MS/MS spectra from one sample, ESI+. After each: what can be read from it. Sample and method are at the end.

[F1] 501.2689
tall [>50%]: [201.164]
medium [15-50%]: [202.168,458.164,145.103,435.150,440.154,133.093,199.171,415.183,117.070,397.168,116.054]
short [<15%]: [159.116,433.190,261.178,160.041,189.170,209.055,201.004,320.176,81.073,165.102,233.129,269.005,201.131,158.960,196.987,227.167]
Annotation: Best ion formula, uncertain: C25H41O10+. This scan alone may not settle the call. Much of the strong signal is not assigned to this ion. Elutes at 336 s.

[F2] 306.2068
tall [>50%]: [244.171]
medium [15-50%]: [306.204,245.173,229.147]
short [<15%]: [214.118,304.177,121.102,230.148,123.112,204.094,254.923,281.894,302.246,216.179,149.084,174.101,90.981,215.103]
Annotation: Likely formula C18H27NO3 ([M+H]+, ion C18H28NO3+). Elutes at 336 s.
Fragment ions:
- m/z 229.147 C15H19NO+•
- m/z 244.171 C16H22NO+ (loss of C2H6O2)
- m/z 306.204 C18H28NO3+ (precursor)

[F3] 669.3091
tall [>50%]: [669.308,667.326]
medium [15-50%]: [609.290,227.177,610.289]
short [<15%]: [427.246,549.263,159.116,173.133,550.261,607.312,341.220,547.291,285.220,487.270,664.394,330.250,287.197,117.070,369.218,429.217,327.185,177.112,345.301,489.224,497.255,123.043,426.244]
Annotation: Best ion formula, uncertain: C31H50NaO14+. This scan alone may not settle the call. Elutes at 337 s.

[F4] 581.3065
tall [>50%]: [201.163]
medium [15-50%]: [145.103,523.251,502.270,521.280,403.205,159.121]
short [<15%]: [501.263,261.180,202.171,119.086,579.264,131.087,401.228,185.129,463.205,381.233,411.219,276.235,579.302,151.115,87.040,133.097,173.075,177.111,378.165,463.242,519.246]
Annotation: By mass alone: 119.086 C9H11+. No formula scored well. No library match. Elutes at 338 s.

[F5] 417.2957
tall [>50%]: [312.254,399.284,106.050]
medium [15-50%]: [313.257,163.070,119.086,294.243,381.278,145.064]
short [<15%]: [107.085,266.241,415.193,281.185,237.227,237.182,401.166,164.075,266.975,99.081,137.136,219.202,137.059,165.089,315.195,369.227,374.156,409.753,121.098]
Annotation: Best ion formula, uncertain: C21H41N2O6+. Elutes at 338 s.
Candidates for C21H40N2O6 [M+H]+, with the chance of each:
- CCCCCCCCCCCCCC(O)CC(=O)NCC(=O)NC(CO)C(=O)O (in silico): 8%
- CCCCCCCCCCCCCCC(O)C(=O)NCC(=O)NC(CO)C(=O)O (in silico): 3%
- none of these: 89%
Fragment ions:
- m/z 99.081 C6H11O+
- m/z 106.050 C3H8NO3+
- m/z 107.085 C8H11+
- m/z 119.086 C9H11+
- m/z 121.098 C4H13N2O2+
- m/z 137.059 C8H9O2+
- m/z 145.064 C10H9O+
- m/z 237.182 C10H25N2O4+
- m/z 294.243 C18H32NO2+
- m/z 312.254 C18H34NO3+
- m/z 399.284 C21H39N2O5+ (loss of H2O)

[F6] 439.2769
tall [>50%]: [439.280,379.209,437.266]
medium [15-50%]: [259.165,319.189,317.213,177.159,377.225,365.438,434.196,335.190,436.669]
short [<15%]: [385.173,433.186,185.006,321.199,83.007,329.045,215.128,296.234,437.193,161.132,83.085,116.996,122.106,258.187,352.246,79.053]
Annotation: Best ion formula, uncertain: C21H40N2NaO6+. This ion alone may not settle the call. Elutes at 338 s.
Fragment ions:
- m/z 79.053 C6H7+
- m/z 83.085 C6H11+
- m/z 161.132 C12H17+
- m/z 177.159 C8H21N2O2+
- m/z 185.006 C5H6NaO6+
- m/z 215.128 C11H19O4+
- m/z 259.165 C12H23N2O4+
- m/z 317.213 C20H29O3+
- m/z 352.246 C18H35NNaO4+ (loss of C3H5NO2)
- m/z 379.209 C19H32NaO6+ (loss of C2H8N2)
- m/z 439.280 C21H40N2NaO6+ (precursor)

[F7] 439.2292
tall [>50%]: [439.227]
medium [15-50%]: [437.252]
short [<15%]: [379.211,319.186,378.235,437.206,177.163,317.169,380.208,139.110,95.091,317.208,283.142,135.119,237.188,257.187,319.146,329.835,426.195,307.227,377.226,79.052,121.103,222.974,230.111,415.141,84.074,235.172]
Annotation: Composition C21H36NaO8+; not identified further. This scan alone may not settle the call. Elutes at 340 s.

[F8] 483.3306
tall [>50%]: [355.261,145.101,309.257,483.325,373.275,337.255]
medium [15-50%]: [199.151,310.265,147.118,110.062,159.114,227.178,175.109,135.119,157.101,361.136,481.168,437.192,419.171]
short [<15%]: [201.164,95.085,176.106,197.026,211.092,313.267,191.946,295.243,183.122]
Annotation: Composition C27H47O7+; not identified further. Elutes at 342 s.

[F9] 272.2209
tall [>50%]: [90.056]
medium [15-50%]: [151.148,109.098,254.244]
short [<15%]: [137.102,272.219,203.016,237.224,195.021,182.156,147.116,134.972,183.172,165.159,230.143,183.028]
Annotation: Composition C15H30NO3+; not identified further. This scan alone may not settle the call. Much of the strong signal is not assigned to this ion. Elutes at 343 s.

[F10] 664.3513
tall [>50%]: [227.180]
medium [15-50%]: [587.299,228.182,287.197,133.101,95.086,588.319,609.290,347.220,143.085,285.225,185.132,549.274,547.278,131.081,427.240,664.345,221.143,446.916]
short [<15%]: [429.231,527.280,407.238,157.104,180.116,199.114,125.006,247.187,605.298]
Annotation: Best ion formula, uncertain: C31H54NO14+. This ion alone may not settle the call. Elutes at 345 s.

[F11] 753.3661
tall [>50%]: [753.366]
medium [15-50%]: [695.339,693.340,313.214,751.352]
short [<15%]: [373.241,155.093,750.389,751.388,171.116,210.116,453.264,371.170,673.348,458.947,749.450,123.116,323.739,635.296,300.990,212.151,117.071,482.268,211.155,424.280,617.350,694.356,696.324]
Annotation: Best ion formula, uncertain: C36H58NaO15+. This scan alone may not settle the call. Elutes at 346 s.

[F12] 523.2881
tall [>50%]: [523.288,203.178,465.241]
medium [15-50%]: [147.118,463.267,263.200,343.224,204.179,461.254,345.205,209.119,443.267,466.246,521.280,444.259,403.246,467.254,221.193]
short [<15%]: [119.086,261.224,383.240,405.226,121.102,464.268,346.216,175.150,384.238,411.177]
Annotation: Best ion formula, uncertain: C26H44NaO9+. This scan alone may not settle the call. Elutes at 347 s.

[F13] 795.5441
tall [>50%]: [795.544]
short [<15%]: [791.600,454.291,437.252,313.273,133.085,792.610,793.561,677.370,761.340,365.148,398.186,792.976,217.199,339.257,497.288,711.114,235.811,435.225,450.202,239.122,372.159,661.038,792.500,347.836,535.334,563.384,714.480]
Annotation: Best ion formula, uncertain: C39H80NaO14+. This ion alone may not settle the call. Elutes at 348 s.

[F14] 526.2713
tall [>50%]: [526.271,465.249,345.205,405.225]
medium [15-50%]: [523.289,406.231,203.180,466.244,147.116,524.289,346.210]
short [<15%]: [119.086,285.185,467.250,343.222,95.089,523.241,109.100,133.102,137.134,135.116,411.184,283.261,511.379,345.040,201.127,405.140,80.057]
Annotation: By mass alone: 135.116 C10H15+, 133.102 C10H13+, 119.086 C9H11+, 109.100 C8H13+. No formula scored well. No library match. Elutes at 349 s.

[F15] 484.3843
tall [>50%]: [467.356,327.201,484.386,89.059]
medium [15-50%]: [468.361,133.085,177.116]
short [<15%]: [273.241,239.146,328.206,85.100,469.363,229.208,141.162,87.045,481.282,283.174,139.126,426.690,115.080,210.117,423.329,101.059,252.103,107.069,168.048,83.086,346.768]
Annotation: Likely formula C24H50O8 ([M+NH4]+, ion C24H54NO8+). This scan alone may not settle the call. Elutes at 352 s.
Candidates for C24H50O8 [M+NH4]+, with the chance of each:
- CCCCCCCCCCOCCOCCOCCOCCOCCOCCOCCO: 24%
- CCCCCCCCCCC(O)COCCOCCOCCOCCOCCOCCO: 4%
- CCCCCC(CCCC)OCCOCCOCCOCCOCCOCCOCCO: 3%
- none of these: 69%
Fragment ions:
- m/z 89.059 C4H9O2+
- m/z 133.085 C6H13O3+
- m/z 327.201 C14H31O8+
- m/z 467.356 C24H51O8+ (loss of NH3)
- m/z 484.386 C24H54NO8+ (precursor)

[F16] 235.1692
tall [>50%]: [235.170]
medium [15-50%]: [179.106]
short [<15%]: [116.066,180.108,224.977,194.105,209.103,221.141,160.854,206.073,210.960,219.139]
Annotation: [M+H]+ of C15H22O2, probably 3,5-Ditert-butyl-4-hydroxybenzaldehyde, CC(C)(C)c1cc(C=O)cc(C(C)(C)C)c1O. This scan alone may not settle the call. Elutes at 353 s.
Candidates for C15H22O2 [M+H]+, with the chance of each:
- 3,5-Ditert-butyl-4-hydroxybenzaldehyde, CC(C)(C)c1cc(C=O)cc(C(C)(C)C)c1O: 74%
- 3,5-Di-tert-butylsalicylaldehyde, CC(C)(C)c1cc(C=O)c(O)c(C(C)(C)C)c1: 11%
- none of these: 15%
Fragment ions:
- m/z 179.106 C11H15O2+ (loss of C4H8)
- m/z 219.139 C14H19O2+ (loss of CH4)
- m/z 235.170 C15H23O2+ (precursor)

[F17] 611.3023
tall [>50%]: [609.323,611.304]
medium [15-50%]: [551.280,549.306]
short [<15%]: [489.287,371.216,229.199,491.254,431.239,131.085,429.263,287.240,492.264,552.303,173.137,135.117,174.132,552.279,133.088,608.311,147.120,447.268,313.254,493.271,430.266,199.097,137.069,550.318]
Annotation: Best ion formula, uncertain: C29H48NaO12+. This scan alone may not settle the call. Elutes at 354 s.

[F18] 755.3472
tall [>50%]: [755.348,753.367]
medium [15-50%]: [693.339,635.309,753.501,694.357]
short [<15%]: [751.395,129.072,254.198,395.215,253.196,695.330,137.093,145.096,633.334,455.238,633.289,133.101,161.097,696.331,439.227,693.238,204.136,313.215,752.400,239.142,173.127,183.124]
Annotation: Best ion formula, uncertain: C35H56NaO16+. This ion alone may not settle the call. Elutes at 354 s.

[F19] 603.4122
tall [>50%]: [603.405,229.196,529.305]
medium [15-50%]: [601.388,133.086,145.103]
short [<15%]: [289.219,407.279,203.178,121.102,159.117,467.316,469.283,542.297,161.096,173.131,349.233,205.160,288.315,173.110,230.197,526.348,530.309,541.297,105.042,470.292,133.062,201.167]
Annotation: By mass alone: 159.117 C12H15+, 133.086 C6H13O3+, 121.102 C9H13+. Possible markers: 133.086 (polyethylene glycol unit). No formula scored well. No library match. Elutes at 356 s.

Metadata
Sample origin: Homo sapiens
MS platform: maXis
Study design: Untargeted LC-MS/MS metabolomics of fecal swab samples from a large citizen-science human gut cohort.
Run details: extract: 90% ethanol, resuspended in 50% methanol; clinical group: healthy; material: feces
Title: AmericanGut3K dataset
